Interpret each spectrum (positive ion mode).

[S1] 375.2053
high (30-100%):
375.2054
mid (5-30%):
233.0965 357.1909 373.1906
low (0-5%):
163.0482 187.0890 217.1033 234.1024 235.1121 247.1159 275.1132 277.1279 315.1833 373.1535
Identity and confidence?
Precursor loses C2H4O2 to 315.1833. Formula: undetermined. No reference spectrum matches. RT 167 s.

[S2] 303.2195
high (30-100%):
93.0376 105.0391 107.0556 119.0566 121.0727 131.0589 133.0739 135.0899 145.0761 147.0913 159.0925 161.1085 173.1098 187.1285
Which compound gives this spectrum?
By mass alone: 147.0913 C9H11N2+, 145.0761 C9H9N2+. Formula: undetermined. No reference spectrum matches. RT 156 s.

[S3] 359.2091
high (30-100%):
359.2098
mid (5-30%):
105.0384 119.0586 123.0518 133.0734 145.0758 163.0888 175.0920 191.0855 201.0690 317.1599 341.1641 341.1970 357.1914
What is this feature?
Precursor loses H2O to 341.1970. By mass alone: 145.0758 C9H9N2+. Formula: undetermined. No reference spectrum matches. RT 152 s.

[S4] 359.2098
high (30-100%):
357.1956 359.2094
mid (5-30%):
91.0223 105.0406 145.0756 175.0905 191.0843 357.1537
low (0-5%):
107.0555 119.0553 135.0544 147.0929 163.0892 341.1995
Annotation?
Precursor loses H2O to 341.1995. By mass alone: 145.0756 C9H9N2+. Formula: undetermined. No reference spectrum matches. RT 170 s.

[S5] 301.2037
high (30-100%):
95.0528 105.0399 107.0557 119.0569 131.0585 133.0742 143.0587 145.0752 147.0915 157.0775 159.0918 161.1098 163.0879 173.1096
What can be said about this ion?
By mass alone: 159.0918 C10H11N2+, 147.0915 C9H11N2+. Possible markers: 159.0918 (tryptophan immonium). Formula: undetermined. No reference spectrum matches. RT 153 s.

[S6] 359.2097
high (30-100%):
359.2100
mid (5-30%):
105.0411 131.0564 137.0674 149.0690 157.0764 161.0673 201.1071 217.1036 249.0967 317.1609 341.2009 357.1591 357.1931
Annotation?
By mass alone: 157.0764 C10H9N2+. Formula: undetermined. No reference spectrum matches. RT 155 s.

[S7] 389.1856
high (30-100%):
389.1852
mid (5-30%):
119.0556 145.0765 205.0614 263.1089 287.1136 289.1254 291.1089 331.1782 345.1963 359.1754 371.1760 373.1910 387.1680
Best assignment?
Precursor loses CH2O to 359.1754. By mass alone: 145.0765 C9H9N2+. Formula: undetermined. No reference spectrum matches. RT 165 s.

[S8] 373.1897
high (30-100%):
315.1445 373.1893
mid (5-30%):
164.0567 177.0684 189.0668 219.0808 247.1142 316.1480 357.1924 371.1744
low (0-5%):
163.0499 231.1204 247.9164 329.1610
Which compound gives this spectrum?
By mass alone: 164.0567 C6H6N5O+. Formula: undetermined. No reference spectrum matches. RT 161 s.

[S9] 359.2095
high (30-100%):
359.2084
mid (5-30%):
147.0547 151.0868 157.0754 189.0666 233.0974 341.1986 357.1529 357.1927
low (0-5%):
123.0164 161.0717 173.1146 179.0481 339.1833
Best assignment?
Precursor loses H2O to 341.1986. By mass alone: 151.0868 C8H11N2O+. Formula: undetermined. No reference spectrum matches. RT 172 s.

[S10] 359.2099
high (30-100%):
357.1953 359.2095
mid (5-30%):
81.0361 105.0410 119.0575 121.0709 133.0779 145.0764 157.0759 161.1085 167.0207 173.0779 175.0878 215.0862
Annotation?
By mass alone: 157.0759 C10H9N2+, 145.0764 C9H9N2+. Formula: undetermined. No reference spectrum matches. RT 138 s.

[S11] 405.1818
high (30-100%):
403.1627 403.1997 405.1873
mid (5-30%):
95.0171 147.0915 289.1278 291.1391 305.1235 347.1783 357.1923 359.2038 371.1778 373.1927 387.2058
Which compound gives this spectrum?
Best ion formula, uncertain: C24H25N2O4+. This scan alone may not settle the call. RT 171 s.

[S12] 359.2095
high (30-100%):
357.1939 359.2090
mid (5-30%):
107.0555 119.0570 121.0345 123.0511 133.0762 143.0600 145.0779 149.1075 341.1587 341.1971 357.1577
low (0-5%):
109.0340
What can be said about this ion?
By mass alone: 149.1075 C9H13N2+, 143.0600 C9H7N2+, 133.0762 C8H9N2+. Ranked ion formulas (unconfirmed): C17H32N2O4P+, score 0.09. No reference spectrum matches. RT 174 s.

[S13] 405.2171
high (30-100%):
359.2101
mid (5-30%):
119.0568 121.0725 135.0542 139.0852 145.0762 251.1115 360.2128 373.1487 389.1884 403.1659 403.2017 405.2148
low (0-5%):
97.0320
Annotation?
Precursor loses CH2O2 to 359.2101. By mass alone: 145.0762 C9H9N2+. Formula: undetermined. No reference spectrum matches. RT 144 s.

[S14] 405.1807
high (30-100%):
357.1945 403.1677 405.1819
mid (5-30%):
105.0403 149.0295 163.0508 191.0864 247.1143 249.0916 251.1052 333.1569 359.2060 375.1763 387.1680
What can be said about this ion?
Formula: undetermined. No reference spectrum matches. RT 135 s.

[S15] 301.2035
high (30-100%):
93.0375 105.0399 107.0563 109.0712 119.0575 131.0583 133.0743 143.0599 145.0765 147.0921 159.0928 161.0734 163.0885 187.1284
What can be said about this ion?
By mass alone: 147.0921 C9H11N2+, 145.0765 C9H9N2+, 143.0599 C9H7N2+. Formula: undetermined. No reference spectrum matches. RT 148 s.

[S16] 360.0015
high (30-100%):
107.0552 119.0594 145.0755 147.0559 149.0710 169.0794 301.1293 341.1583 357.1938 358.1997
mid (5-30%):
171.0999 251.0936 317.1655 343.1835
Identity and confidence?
By mass alone: 145.0755 C9H9N2+. Formula: undetermined. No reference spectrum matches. RT 140 s.

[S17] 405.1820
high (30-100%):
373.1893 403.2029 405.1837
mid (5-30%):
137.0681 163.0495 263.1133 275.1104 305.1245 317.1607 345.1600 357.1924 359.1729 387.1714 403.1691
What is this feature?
Best ion formula, uncertain: C24H25N2O4+. This scan alone may not settle the call. RT 181 s.

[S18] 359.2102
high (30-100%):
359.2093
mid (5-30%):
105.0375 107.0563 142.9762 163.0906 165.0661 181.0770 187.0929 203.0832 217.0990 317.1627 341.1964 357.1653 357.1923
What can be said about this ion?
Precursor loses C3H6 to 317.1627. Formula: undetermined. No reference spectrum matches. RT 158 s.

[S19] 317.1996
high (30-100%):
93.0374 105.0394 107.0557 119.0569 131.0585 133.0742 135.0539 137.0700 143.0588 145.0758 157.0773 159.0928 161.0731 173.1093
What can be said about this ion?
By mass alone: 145.0758 C9H9N2+. Formula: undetermined. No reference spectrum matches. RT 154 s.

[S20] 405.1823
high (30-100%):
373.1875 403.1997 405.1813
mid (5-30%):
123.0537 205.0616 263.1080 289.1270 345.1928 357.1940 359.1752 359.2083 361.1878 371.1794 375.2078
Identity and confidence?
Best ion formula, uncertain: C24H25N2O4+. This scan alone may not settle the call. RT 174 s.

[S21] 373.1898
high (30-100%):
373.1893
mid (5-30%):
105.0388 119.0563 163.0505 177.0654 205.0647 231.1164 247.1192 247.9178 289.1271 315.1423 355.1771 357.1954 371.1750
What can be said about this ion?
Formula: undetermined. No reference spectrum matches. RT 177 s.

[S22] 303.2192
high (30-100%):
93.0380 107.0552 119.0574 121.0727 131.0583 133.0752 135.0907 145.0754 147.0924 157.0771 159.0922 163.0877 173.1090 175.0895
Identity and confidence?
By mass alone: 159.0922 C10H11N2+. Possible markers: 159.0922 (tryptophan immonium). Formula: undetermined. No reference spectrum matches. RT 136 s.

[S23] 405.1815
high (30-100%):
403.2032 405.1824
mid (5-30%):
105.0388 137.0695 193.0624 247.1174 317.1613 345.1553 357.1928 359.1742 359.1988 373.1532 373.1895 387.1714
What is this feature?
Likely formula C24H24N2O4 ([M+H]+, ion C24H25N2O4+). RT 179 s.

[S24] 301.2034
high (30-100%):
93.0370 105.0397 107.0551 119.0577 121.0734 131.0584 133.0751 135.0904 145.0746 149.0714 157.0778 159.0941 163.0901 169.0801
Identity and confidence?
Formula: undetermined. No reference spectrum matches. RT 149 s.

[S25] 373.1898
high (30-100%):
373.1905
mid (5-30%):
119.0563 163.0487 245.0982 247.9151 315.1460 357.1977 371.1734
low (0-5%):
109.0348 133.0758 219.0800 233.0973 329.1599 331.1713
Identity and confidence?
By mass alone: 133.0758 C8H9N2+. Formula: undetermined. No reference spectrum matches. RT 180 s.

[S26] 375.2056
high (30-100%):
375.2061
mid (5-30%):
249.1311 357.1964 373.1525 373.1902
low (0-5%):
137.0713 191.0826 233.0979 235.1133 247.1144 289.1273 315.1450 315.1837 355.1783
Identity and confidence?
Precursor loses C2H4O2 to 315.1837. By mass alone: 137.0713 C7H9N2O+. Formula: undetermined. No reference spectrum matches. RT 163 s.

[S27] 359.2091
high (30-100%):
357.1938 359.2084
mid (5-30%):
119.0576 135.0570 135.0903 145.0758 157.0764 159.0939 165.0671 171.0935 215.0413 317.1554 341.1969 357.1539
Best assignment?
Precursor loses H2O to 341.1969. By mass alone: 157.0764 C10H9N2+, 145.0758 C9H9N2+. Formula: undetermined. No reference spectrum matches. RT 169 s.

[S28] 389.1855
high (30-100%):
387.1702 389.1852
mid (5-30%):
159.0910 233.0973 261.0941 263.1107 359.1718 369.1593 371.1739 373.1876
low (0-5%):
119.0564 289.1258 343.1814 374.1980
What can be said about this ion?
Precursor loses H2O to 371.1739. Formula: undetermined. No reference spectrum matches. RT 171 s.

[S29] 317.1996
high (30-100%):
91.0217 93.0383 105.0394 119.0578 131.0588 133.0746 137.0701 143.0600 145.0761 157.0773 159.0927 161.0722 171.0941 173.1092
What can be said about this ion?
By mass alone: 145.0761 C9H9N2+, 143.0600 C9H7N2+. Formula: undetermined. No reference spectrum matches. RT 158 s.

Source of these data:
Organism or sample type: Sarcophyton glaucum
Acquired on: maXis
This injection: method: C18 reverse phase, ESI positive, maXis; material: soft coral, dried; setting: marine, 5-30 m depth; extract: dichloromethane-methanol (1:1)
Study: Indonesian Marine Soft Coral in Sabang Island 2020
